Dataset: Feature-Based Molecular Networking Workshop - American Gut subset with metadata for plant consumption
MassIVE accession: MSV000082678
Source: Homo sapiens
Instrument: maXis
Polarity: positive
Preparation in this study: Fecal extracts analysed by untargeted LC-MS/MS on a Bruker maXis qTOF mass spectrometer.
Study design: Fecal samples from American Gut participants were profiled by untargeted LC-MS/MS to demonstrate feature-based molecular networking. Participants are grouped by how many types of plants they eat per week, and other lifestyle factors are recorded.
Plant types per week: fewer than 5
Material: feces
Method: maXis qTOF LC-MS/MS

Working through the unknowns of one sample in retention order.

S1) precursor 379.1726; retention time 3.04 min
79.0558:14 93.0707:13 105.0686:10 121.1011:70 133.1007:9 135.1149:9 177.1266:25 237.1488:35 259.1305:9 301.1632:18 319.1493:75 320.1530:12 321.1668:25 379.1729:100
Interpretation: Likely formula C18H28O7 ([M+Na]+, ion C18H28NaO7+). Likely class: Carboxylic acids and derivatives. (p = 0.96).
Peak assignments: 93.0707 C7H9+; 121.1011 C9H13+; 133.1007 C10H13+; 177.1266 C12H17O+; 237.1488 C14H21O3+; 259.1305 C14H20NaO3+; 321.1668 C16H26NaO5+ (loss of C2H2O2); 379.1729 precursor

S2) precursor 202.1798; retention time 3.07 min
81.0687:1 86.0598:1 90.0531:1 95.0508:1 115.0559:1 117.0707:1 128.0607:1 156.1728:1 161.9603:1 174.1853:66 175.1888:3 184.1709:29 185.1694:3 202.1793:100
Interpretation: Likely formula C11H23NO2 ([M+H]+, ion C11H24NO2+). A better scan would help confirm this. (p = 0.89).
Chance of each structure for C11H23NO2 [M+H]+: 11-aminoundecanoicacid, NCCCCCCCCCCC(=O)O, p=27%; not listed, p=73%
Peak assignments: 174.1853 C10H24NO+ (loss of CO); 202.1793 precursor

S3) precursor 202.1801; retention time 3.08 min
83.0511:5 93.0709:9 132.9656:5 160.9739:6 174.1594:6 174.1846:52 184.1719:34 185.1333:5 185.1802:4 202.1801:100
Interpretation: Likely formula C11H23NO2 ([M+H]+, ion C11H24NO2+).

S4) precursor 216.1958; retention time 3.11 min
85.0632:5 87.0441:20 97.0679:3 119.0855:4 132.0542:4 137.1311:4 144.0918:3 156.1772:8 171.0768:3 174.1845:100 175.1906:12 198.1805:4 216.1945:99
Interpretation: Ion formula probably C12H26NO2+. The call may need more than this one scan. (p = 0.69).
Peak assignments: 87.0441 C4H7O2+; 174.1845 C10H24NO+ (loss of C2H2O); 216.1945 precursor

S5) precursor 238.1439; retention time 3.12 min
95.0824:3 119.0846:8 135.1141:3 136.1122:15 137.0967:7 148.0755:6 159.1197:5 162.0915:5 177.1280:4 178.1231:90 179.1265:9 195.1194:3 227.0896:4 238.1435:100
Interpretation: Likely formula C13H19NO3 ([M+H]+, ion C13H20NO3+). (p = 0.83).
Peak assignments: 119.0846 C9H11+; 136.1122 C9H14N+; 137.0967 C9H13O+; 148.0755 C9H10NO+ (loss of C4H10O2); 162.0915 C10H12NO+ (loss of C3H8O2); 177.1280 C12H17O+ (loss of CH3NO2); 178.1231 C11H16NO+ (loss of C2H4O2); 238.1435 precursor

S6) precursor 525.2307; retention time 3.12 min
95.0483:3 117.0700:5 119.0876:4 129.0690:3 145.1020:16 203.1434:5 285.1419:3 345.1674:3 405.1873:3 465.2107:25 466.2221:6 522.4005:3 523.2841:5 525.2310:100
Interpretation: Ion formula probably C24H38NaO11+. (p = 0.80).
Peak assignments: 95.0483 C6H7O+; 117.0700 C9H9+; 129.0690 C10H9+; 145.1020 C11H13+; 203.1434 C14H19O+; 345.1674 C18H26NaO5+; 405.1873 C20H30NaO7+; 525.2310 precursor

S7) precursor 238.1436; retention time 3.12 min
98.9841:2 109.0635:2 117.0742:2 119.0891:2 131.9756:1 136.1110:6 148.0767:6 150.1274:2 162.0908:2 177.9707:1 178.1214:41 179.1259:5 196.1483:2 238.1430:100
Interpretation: Composition C13H20NO3+; not identified further. A better scan would help confirm this.

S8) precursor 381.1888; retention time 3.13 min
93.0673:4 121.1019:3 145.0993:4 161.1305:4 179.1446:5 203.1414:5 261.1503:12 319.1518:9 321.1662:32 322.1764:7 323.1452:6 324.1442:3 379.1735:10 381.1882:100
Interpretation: Likely formula C18H30O7 ([M+Na]+, ion C18H30NaO7+). A better scan would help confirm this. (p = 0.91).
Chance of each structure for C18H30O7 [M+Na]+: 2-[6-(2,4-diacetyloxybutyl)-3-methyloxan-2-yl]ethyl acetate, CC(=O)OCCC(CC1CCC(C)C(CCOC(C)=O)O1)OC(C)=O, p=14%; not listed, p=86%
Peak assignments: 121.1019 C9H13+; 203.1414 C12H20NaO+; 319.1518 C16H24NaO5+ (loss of C2H6O2); 321.1662 C16H26NaO5+ (loss of C2H4O2); 322.1764 C18H26O5+•; 381.1882 precursor

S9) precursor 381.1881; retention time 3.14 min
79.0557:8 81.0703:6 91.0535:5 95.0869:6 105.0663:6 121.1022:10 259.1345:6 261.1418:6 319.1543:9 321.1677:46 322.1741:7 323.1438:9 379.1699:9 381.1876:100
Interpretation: Ion formula probably C18H30NaO7+.

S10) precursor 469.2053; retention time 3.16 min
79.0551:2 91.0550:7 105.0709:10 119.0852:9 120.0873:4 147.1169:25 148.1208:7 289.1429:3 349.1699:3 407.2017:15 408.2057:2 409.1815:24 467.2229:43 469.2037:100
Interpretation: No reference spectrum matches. No confident formula. Low-mass fragments fit 147.1169 C11H15+, 119.0852 C9H11+.

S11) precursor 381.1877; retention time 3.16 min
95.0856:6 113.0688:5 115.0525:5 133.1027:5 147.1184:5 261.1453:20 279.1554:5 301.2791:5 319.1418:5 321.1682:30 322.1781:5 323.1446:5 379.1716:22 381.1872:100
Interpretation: Ion formula probably C18H30NaO7+. (p = 0.57).
Peak assignments: 95.0856 C7H11+; 261.1453 C14H22NaO3+; 321.1682 C16H26NaO5+ (loss of C2H4O2); 322.1781 C18H26O5+•; 381.1872 precursor

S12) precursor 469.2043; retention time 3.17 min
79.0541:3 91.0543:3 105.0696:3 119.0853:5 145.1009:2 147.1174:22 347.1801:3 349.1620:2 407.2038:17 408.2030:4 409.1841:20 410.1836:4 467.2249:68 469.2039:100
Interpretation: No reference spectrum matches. No confident formula. Losses from the precursor: C2H4O2 to 409.1841. Low-mass fragments fit 147.1174 C11H15+, 119.0853 C9H11+.

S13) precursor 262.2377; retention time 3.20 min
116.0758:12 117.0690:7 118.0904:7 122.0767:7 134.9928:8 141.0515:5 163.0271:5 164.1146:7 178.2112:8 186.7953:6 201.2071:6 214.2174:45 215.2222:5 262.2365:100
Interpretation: Composition C14H32NO3+; not identified further. A better scan would help confirm this.

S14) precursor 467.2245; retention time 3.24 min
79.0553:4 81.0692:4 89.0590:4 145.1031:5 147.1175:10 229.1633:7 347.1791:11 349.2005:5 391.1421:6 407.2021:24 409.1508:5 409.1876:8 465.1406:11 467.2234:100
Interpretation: Ion formula probably C22H36NaO9+.

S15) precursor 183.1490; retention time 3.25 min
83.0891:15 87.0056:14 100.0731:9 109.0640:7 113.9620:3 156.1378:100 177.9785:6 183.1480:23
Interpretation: Likely formula C10H18N2O ([M+H]+, ion C10H19N2O+). (p = 0.78).
Peak assignments: 109.0640 C7H9O+ (loss of C3H10N2); 156.1378 C9H18NO+ (loss of HCN); 183.1480 precursor
